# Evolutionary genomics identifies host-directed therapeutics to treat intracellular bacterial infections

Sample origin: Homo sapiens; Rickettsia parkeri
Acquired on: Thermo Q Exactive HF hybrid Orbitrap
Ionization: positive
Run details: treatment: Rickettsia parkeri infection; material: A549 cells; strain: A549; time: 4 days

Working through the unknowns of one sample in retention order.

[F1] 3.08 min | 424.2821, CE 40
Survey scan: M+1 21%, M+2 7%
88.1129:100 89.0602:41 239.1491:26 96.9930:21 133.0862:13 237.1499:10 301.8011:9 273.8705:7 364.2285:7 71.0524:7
Ion formula probably C22H43KNO4+. Another ion of the same compound would help confirm this. Estimated probability 0.74.
Peaks: 88.1129 C5H14N+ | 96.9930 C4HO3+

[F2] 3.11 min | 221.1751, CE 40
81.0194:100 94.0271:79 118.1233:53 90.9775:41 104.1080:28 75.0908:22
Unassigned.

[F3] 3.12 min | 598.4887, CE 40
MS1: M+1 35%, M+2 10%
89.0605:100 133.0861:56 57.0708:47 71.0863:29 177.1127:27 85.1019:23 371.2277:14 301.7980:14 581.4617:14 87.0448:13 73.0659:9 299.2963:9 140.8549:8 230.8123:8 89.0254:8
Tentatively CCCCCCCCCCCCCCCOCCOCCOCCOCCOCCOCCOCCOCCO or a related isomer (C31H64O9, [M+NH4]+). Class: Organooxygen compounds. Estimated probability 0.63.
Chance of each structure for C31H64O9 [M+NH4]+: CCCCCCCCCCCCCCCOCCOCCOCCOCCOCCOCCOCCOCCO: 63% | other: 37%
Peaks: 57.0708 C4H9+ | 71.0863 C5H11+ | 73.0659 C4H9O+ | 85.1019 C6H13+ | 87.0448 C4H7O2+ | 299.2963 C19H39O2+

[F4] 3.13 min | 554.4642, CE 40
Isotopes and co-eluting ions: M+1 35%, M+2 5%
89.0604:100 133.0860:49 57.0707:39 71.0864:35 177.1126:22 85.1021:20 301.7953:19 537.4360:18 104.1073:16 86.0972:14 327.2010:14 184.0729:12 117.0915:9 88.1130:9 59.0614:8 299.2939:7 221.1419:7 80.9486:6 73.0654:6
Tentatively CCCCCCCCCCCCCCCOCCOCCOCCOCCOCCOCCOCCO or a related isomer (C29H60O8, [M+NH4]+). Class: Organooxygen compounds. Estimated probability 0.62.
Chance of each structure for C29H60O8 [M+NH4]+: CCCCCCCCCCCCCCCOCCOCCOCCOCCOCCOCCOCCO: 62% | other: 38%
Peaks: 57.0707 C4H9+ | 71.0864 C5H11+ | 73.0654 C4H9O+ | 85.1021 C6H13+ | 117.0915 C6H13O2+

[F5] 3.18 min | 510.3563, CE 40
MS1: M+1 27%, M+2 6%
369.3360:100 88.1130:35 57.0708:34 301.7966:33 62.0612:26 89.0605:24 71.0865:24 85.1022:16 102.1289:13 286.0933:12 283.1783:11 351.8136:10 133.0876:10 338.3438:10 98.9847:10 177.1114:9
Ion formula C25H53NO7P+; adduct and structure open. Class: Glycerophospholipids. Estimated probability 0.92.
Peaks: 57.0708 C4H9+ | 62.0612 C2H8NO+ | 71.0865 C5H11+ | 85.1022 C6H13+ | 88.1130 C5H14N+ | 98.9847 H4O4P+ | 102.1289 C6H16N+ | 338.3438 C22H44NO+

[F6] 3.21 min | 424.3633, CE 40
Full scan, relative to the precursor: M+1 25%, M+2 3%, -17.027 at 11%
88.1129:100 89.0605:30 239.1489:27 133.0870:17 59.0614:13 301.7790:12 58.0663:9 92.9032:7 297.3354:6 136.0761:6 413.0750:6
Ion formula probably C22H50NO6+. Class: Organooxygen compounds. A better scan would help confirm this. Estimated probability 0.87.

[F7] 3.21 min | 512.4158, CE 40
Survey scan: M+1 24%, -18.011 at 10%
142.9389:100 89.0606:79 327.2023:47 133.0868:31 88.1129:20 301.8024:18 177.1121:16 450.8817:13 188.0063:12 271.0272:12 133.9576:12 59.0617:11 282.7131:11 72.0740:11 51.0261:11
Likely formula C26H54O8 ([M+NH4]+, ion C26H58NO8+).

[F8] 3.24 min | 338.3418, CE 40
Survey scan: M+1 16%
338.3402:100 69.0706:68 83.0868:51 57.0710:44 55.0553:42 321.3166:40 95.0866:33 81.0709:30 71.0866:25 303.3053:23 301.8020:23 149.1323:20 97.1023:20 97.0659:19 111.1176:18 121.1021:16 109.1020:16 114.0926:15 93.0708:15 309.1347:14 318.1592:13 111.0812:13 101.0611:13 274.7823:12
Losses from the precursor: NH3 to 321.3166. Small ions: 121.1021 C9H13+, 111.1176 C8H15+, 111.0812 C7H11O+, 109.1020 C8H13+, 97.0659 C6H9O+, 95.0866 C7H11+, 93.0708 C7H9+, 81.0709 C6H9+, 69.0706 C5H9+.

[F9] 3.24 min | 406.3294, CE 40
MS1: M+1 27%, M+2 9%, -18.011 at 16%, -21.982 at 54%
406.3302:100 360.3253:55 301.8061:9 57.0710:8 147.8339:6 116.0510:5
Ion formula probably C23H45NNaO3+. Estimated probability 0.52.
Chance of each structure for C23H45NO3 [M+Na]+: Serinolamide A, CCCCCCCCCCCCCC=CCCC(=O)N(C)C(CO)COC: 10% | other: 90%
Peaks: 57.0710 C4H9+ | 360.3253 C22H43NNaO+ | 406.3302 C23H45NNaO3+ (precursor)

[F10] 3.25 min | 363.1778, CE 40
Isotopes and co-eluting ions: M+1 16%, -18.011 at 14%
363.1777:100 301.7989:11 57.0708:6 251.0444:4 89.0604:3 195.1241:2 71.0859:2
Small ions: 89.0604 C4H9O2+, 71.0859 C5H11+.

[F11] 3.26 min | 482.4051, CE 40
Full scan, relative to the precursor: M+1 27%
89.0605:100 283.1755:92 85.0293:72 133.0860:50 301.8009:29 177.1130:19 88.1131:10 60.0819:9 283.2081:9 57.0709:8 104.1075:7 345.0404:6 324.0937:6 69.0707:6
Likely formula C25H52O7 ([M+NH4]+, ion C25H56NO7+). Class: Organooxygen compounds. Estimated probability 0.88.
Chance of each structure for C25H52O7 [M+NH4]+: CCCCCCCCCCCCCOCCOCCOCCOCCOCCOCCO: 28% | CCCCCCCCCCCC(C)OCCOCCOCCOCCOCCOCCO (in silico): 6% | other: 66%
Peaks: 57.0709 C4H9+ | 69.0707 C5H9+ | 85.0293 C4H5O2+

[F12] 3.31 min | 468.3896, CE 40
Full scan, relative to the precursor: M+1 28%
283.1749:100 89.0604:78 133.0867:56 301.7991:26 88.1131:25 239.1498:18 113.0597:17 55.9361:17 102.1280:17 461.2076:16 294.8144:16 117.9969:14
Ion formula probably C24H54NO7+. A better scan would help confirm this. Estimated probability 0.78.
Peaks: 113.0597 C6H9O2+ | 239.1498 C10H23O6+

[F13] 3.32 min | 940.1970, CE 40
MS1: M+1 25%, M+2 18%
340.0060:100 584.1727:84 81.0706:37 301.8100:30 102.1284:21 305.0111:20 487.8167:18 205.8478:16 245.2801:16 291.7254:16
Small ions: 102.1284 C6H16N+, 81.0706 C6H9+.

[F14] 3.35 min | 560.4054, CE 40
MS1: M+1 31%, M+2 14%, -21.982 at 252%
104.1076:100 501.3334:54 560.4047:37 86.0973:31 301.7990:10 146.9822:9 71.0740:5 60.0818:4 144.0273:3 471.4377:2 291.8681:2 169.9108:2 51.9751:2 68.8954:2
Likely the lipid LPC O-20:0 (C28H60NO6P, [M+Na]+). Estimated probability 0.77.
Peaks: 60.0818 C3H10N+ | 86.0973 C5H12N+ | 104.1076 C5H14NO+ | 146.9822 C2H5NaO4P+ | 501.3334 C25H51NaO6P+ | 560.4047 C28H60NNaO6P+ (precursor)

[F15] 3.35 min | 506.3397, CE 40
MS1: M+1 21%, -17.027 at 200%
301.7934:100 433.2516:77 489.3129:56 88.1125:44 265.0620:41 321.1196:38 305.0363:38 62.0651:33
Ion formula probably C29H49NO4P+. A better scan would help confirm this.
